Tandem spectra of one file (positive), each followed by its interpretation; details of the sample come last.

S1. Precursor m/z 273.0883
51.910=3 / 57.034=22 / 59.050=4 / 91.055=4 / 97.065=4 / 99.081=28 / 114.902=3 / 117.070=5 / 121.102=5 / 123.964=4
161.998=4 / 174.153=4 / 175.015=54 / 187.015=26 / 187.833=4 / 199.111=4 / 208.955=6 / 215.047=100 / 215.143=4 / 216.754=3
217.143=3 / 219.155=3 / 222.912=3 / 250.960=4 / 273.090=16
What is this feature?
Tentative composition C12H18O5P+. A better scan would help confirm this. Eluted at 398 s.

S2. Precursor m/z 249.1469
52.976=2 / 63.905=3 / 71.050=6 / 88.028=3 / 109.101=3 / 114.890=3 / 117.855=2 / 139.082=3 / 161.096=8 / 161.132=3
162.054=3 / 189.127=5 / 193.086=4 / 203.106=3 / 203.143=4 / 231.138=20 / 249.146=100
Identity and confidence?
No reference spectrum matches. No confident formula. Mass differences fit H2O to 231.138, CH2O2 to 203.143, C2H6O to 203.106, C2H4O2 to 189.127. Small ions: 161.132 C12H17+, 109.101 C8H13+, 71.050 C4H7O+. Eluted at 401 s.

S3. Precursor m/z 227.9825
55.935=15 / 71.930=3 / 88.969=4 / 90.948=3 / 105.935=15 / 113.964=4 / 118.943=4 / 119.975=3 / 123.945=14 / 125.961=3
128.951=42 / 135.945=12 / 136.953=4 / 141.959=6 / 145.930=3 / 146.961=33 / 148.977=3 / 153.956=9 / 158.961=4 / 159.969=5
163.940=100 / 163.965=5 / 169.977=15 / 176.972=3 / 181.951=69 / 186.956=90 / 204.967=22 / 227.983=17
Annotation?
Reads as inorganic or metal-containing ion. Eluted at 406 s.

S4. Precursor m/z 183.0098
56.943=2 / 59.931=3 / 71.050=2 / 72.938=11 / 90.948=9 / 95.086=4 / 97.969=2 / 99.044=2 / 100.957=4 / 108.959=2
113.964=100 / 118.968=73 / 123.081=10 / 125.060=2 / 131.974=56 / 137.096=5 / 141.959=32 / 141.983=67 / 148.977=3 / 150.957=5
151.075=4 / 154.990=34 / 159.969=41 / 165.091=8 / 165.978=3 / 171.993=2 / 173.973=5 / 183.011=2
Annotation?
Reads as inorganic or metal-containing ion. Eluted at 410 s.

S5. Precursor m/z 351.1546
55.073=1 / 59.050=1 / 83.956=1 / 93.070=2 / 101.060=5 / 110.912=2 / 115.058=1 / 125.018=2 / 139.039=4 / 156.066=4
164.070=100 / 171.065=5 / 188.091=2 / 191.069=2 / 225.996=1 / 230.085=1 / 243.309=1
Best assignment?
Tentative composition C17H23N2O6+. Eluted at 411 s.

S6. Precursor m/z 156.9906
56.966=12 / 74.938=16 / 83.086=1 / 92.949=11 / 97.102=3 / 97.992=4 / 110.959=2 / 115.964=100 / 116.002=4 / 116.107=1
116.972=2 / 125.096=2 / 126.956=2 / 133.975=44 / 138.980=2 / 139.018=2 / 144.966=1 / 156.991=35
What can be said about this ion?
Reads as inorganic or metal-containing ion. Eluted at 411 s.

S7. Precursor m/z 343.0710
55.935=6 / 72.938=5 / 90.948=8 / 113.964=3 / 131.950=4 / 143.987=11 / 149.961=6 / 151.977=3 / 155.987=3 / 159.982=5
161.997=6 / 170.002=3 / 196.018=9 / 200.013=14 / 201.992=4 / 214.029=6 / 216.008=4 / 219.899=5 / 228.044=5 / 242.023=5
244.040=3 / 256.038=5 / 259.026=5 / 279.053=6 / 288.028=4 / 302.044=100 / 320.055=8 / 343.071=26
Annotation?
Reads as iron adduct ion (FeC13H21NO6+). Eluted at 413 s.

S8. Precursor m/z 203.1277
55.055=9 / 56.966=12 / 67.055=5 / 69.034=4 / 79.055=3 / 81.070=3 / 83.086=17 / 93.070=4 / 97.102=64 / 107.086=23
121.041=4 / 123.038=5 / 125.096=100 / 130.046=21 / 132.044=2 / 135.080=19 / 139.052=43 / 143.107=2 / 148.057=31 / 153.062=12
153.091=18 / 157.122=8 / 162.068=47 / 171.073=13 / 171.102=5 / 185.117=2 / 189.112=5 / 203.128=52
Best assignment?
[M+H]+ of C10H18O4; a weak lead is COC(=O)CCCCCCCC(=O)O or something close to it. Eluted at 414 s.
Ranked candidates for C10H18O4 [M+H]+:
COC(=O)CCCCCCCC(=O)O 0.34
Sebacic acid, O=C(O)CCCCCCCCC(=O)O 0.10
something else 0.56

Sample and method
Organism listed for the study: Synechococcus and Environmental
Acquired on: Q-Exactive HF
Preparation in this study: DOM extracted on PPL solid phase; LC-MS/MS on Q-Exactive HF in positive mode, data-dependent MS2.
Method: Q-Exactive HF, positive mode, MS2
Project: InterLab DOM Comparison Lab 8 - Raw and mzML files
